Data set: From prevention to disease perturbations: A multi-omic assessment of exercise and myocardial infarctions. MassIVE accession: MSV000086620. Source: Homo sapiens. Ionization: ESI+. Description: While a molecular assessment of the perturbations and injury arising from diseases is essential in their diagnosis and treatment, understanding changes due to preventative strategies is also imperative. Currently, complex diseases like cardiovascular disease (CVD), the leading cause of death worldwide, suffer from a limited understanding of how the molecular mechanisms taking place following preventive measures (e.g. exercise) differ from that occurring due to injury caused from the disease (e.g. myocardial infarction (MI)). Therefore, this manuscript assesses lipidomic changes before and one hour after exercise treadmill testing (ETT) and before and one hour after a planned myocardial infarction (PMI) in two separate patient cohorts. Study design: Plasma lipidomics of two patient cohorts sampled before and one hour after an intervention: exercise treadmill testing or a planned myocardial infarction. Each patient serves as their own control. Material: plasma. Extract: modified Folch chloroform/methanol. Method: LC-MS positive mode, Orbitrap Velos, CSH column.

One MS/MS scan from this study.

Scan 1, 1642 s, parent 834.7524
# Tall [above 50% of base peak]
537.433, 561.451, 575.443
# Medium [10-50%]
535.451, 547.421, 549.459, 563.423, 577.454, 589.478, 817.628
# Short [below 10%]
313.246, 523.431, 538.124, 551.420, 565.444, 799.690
The ion is C52H100NO6+. This scan alone may not settle the call. Some main peaks are unassigned, so the spectrum may be mixed.
